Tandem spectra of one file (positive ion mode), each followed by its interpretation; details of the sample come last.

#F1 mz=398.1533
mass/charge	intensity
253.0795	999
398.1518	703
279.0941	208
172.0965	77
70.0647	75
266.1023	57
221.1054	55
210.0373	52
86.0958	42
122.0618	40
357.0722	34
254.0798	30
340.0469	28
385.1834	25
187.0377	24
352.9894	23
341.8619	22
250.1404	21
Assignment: Likely O=C(O)COCCN1CCN(C2=Nc3ccccc3Sc3ccccc32)CC1 (C21H23N3O3S, [M+H]+). Likely class: Benzothiazepines. Estimated probability 0.72.
Peak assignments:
- m/z 70.0647 C4H8N+
- m/z 86.0958 C5H12N+
- m/z 172.0965 C8H14NO3+
- m/z 210.0373 C13H8NS+ from *C1=Nc2ccccc2Sc2ccccc21
- m/z 253.0795 C15H13N2S+
- m/z 279.0941 C17H15N2S+
- m/z 398.1518 precursor
Structure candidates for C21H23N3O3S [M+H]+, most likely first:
- O=C(O)COCCN1CCN(C2=Nc3ccccc3Sc3ccccc32)CC1 (0.72)
- none of these (0.28)

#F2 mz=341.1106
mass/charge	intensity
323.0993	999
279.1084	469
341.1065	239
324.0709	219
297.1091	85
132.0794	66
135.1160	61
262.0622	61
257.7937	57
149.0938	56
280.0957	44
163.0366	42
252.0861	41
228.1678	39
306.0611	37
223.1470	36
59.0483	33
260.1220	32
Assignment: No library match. Tentative formulas, best first: C16H18N2NaO5+ (68% of fragment height). The first would be C16H18N2O5 as [M+Na]+. Under C16H18N2NaO5+: fragment formulas: 323.0993 C16H16N2NaO4+, 252.0861 C12H14NO5+, 163.0366 C7H8NaO3+, 149.0938 C8H14NaO+, 135.1160 C10H15+. Neutral losses: H2O to 323.0993.

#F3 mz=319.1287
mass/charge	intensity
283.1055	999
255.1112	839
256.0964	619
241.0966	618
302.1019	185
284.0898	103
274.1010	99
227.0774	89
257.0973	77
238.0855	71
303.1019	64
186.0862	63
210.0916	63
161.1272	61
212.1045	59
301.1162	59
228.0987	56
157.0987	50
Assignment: Ion formula C16H19N2O5+; adduct and structure open. Estimated probability 1.00.
Peak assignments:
- m/z 210.0916 C14H12NO+
- m/z 238.0855 C15H12NO2+
- m/z 241.0966 C14H13N2O2+
- m/z 255.1112 C15H15N2O2+
- m/z 256.0964 C15H14NO3+
- m/z 284.0898 C16H14NO4+
- m/z 302.1019 C16H16NO5+
Structure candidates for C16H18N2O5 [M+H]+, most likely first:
- C=CC1=C(C)C(=O)NC1(O)C=C1NC(=O)C(CCC(=O)O)=C1C (0.08)
- C=CC1=C(C)C(O)(C=C2NC(=O)C(CCC(=O)O)=C2C)NC1=O (0.06)
- none of these (0.86)

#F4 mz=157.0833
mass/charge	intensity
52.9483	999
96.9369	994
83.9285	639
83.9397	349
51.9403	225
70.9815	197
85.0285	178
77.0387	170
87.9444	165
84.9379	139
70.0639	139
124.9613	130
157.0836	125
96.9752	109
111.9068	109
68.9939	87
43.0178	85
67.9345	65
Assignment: Reads as inorganic or metal-containing ion. Estimated probability 0.80.

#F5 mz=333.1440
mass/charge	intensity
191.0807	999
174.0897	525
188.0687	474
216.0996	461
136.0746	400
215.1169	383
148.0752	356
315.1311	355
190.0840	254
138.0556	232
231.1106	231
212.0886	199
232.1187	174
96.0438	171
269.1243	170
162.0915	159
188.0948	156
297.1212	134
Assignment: Likely formula C17H20N2O5 ([M+H]+, ion C17H21N2O5+). Estimated probability 0.84.
Peak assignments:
- m/z 96.0438 C5H6NO+
- m/z 136.0746 C8H10NO+
- m/z 138.0556 C7H8NO2+
- m/z 148.0752 C9H10NO+
- m/z 162.0915 C10H12NO+
- m/z 188.0948 C11H12N2O+•
- m/z 191.0807 C10H11N2O2+
- m/z 215.1169 C13H15N2O+
- m/z 269.1243 C13H19NO5+•

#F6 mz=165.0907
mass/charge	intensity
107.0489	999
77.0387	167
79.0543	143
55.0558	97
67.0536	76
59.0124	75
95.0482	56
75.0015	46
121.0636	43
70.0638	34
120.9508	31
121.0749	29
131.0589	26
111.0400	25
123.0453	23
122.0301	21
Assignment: [M+H]+ of C10H12O2; best candidate, uncertain: 4-(4-Hydroxyphenyl)butan-2-one, CC(=O)CCc1ccc(O)cc1. Estimated probability 0.65.
Peak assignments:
- m/z 59.0124 C2H3O2+
- m/z 67.0536 C5H7+
- m/z 77.0387 C6H5+
- m/z 79.0543 C6H7+
- m/z 95.0482 C6H7O+
- m/z 107.0489 C7H7O+
- m/z 121.0636 C8H9O+
Structure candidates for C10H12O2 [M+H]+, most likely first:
- 4-(4-Hydroxyphenyl)butan-2-one, CC(=O)CCc1ccc(O)cc1 (0.65)
- none of these (0.35)

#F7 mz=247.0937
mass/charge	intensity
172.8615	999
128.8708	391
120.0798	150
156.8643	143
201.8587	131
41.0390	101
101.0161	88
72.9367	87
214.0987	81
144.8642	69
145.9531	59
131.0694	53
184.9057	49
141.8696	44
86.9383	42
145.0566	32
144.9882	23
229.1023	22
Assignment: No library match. Formula: undetermined. By mass alone: 41.0390 C3H5+.

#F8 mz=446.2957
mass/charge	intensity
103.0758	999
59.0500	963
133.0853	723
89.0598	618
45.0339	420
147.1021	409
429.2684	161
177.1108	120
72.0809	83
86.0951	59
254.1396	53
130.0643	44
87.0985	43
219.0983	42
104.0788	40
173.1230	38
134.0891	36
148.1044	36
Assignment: Likely nonaethylene glycol monomethyl ether, COCCOCCOCCOCCOCCOCCOCCOCCOCCO (C19H40O10, [M+NH4]+). Estimated probability 0.73.
Peak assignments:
- m/z 45.0339 C2H5O+
- m/z 89.0598 C4H9O2+
- m/z 103.0758 C5H11O2+ from *CCOCCOC
- m/z 133.0853 C6H13O3+
- m/z 147.1021 C7H15O3+ from *CCOCCOCCOC
- m/z 177.1108 C8H17O4+
- m/z 429.2684 C19H41O10+
Structure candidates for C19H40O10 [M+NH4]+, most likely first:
- nonaethylene glycol monomethyl ether, COCCOCCOCCOCCOCCOCCOCCOCCOCCO (0.73)
- none of these (0.27)

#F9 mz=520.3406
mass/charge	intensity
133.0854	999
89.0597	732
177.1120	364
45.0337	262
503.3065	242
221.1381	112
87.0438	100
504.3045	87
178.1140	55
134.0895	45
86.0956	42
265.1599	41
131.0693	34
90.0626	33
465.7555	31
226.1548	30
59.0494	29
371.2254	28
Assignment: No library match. Tentative formulas, best first: C26H51NO7P+ (71% of fragment height). By mass alone: 133.0854 C6H13O3+, 89.0597 C4H9O2+, 87.0438 C4H7O2+, 45.0337 C2H5O+.

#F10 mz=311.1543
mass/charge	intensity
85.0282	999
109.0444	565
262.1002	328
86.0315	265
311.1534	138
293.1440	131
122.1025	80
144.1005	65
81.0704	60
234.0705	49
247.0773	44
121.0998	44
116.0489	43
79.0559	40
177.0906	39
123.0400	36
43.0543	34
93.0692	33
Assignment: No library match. Formula: undetermined. Neutral losses: H2O to 293.1440. By mass alone: 85.0282 C4H5O2+.

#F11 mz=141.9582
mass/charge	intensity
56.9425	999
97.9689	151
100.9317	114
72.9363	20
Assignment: Reads as inorganic or metal-containing ion. Estimated probability 0.80.

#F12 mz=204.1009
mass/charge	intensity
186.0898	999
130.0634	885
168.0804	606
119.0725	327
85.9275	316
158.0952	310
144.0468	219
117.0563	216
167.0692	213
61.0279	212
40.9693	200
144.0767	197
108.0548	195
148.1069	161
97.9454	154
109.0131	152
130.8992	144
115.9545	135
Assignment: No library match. Formula: undetermined. Neutral losses: H2O to 186.0898, 2 H2O to 168.0804, CH2O2 to 158.0952. By mass alone: 61.0279 C2H5O2+.

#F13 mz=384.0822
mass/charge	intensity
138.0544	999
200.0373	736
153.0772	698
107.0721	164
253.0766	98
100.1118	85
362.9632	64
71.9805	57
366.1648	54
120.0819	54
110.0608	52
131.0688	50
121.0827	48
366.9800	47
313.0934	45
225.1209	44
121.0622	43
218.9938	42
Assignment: Likely Pantoprazole, COc1ccnc(CS(=O)c2nc3cc(OC(F)F)ccc3[nH]2)c1OC (C16H15F2N3O4S, [M+H]+). Likely class: Benzimidazoles. Estimated probability 0.88.
Peak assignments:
- m/z 107.0721 C7H9N+•
- m/z 110.0608 C3H9FNO2+
- m/z 120.0819 C5H11FNO+
- m/z 121.0827 C6H11F2+
- m/z 138.0544 C7H8NO2+ from *c1nccc(OC)c1OC
- m/z 153.0772 C8H11NO2+•
Structure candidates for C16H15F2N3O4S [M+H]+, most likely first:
- Pantoprazole, COc1ccnc(CS(=O)c2nc3cc(OC(F)F)ccc3[nH]2)c1OC (0.88)
- none of these (0.12)

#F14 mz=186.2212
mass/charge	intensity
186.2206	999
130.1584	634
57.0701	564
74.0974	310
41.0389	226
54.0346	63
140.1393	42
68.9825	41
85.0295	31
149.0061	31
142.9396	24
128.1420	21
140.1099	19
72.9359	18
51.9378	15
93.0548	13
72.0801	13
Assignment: Best ion formula, uncertain: C12H28N+. The call may need more than this one scan. Estimated probability 0.82.
Peak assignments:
- m/z 41.0389 C3H5+
- m/z 57.0701 C4H9+
- m/z 130.1584 C8H20N+
- m/z 186.2206 precursor

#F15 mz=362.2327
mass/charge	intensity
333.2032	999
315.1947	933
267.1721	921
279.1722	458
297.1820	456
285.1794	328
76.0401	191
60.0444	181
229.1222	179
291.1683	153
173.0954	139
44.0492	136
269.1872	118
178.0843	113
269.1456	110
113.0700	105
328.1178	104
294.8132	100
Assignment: Best ion formula, uncertain: C21H32NO4+.

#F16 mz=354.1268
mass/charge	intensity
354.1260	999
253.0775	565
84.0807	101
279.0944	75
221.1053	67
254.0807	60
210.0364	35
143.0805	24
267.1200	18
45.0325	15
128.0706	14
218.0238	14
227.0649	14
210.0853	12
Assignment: Likely formula C19H19N3O2S ([M+H]+, ion C19H20N3O2S+).

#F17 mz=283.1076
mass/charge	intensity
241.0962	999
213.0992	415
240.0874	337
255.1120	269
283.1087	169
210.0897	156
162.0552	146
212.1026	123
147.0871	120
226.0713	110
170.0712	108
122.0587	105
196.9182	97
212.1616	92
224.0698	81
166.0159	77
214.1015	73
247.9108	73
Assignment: Likely formula C16H14N2O3 ([M+H]+, ion C16H15N2O3+).

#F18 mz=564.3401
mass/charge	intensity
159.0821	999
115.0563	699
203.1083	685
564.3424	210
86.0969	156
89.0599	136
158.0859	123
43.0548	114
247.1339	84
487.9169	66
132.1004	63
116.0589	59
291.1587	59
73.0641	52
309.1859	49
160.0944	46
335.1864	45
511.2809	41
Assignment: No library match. Formula: undetermined. By mass alone: 89.0599 C4H9O2+, 43.0548 C3H7+.

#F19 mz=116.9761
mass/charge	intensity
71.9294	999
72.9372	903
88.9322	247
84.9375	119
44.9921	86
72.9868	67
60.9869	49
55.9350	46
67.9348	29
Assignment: Reads as inorganic or metal-containing ion. Estimated probability 0.80.

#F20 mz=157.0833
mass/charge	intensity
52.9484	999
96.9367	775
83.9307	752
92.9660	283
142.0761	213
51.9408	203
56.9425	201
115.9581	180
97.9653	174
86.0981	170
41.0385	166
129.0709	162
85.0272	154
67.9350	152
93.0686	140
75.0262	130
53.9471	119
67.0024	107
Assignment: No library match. Formula: undetermined.

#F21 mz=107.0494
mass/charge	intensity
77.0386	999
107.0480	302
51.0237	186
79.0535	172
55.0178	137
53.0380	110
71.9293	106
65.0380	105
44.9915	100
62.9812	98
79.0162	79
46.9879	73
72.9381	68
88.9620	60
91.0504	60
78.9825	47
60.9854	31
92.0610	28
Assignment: Best ion formula, uncertain: C7H7O+. The call may need more than this one scan. Estimated probability 0.53.
Peak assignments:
- m/z 51.0237 C4H3+
- m/z 53.0380 C4H5+
- m/z 55.0178 C3H3O+
- m/z 65.0380 C5H5+
- m/z 77.0386 C6H5+
- m/z 79.0535 C6H7+
- m/z 107.0480 precursor

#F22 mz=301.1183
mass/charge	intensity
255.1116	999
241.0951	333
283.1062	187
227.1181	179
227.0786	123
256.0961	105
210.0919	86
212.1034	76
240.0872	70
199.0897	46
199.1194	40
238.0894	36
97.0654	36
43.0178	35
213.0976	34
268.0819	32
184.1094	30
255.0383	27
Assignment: Likely formula C16H16N2O4 ([M+H]+, ion C16H17N2O4+). Estimated probability 0.84.
Peak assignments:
- m/z 227.1181 C14H15N2O+
- m/z 255.1116 C15H15N2O2+
- m/z 256.0961 C15H14NO3+
- m/z 283.1062 C16H15N2O3+

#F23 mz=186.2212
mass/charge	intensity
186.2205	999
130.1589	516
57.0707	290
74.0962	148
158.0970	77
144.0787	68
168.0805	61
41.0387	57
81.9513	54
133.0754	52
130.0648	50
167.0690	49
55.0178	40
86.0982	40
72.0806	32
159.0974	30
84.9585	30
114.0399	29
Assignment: Best ion formula, uncertain: C12H28N+. The call may need more than this one scan. Estimated probability 0.84.
Peak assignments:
- m/z 41.0387 C3H5+
- m/z 57.0707 C4H9+
- m/z 72.0806 C4H10N+
- m/z 74.0962 C4H12N+
- m/z 130.1589 C8H20N+
- m/z 186.2205 precursor

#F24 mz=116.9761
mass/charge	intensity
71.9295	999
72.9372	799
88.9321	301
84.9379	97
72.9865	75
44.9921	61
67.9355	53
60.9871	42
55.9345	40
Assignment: Reads as inorganic or metal-containing ion. Estimated probability 0.80.

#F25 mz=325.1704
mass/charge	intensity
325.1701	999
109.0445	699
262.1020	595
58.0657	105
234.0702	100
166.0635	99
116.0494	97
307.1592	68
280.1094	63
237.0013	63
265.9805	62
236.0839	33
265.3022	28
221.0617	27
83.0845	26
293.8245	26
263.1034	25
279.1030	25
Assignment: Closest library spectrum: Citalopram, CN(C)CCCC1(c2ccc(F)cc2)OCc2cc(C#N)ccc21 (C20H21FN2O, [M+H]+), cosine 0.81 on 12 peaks; too weak to name it. Tentative formulas, best first: C20H22FN2O+ (40% of fragment height). The first would be C20H21FN2O as [M+H]+. Under C20H22FN2O+: assigned ions: 307.1592 C20H20FN2+, 262.1020 C18H13FN+, 109.0445 C7H6F+, 58.0657 C3H8N+.

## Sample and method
Organism or sample type: Homo sapiens
Instrument: 6545 Q-TOF LC/MS
Study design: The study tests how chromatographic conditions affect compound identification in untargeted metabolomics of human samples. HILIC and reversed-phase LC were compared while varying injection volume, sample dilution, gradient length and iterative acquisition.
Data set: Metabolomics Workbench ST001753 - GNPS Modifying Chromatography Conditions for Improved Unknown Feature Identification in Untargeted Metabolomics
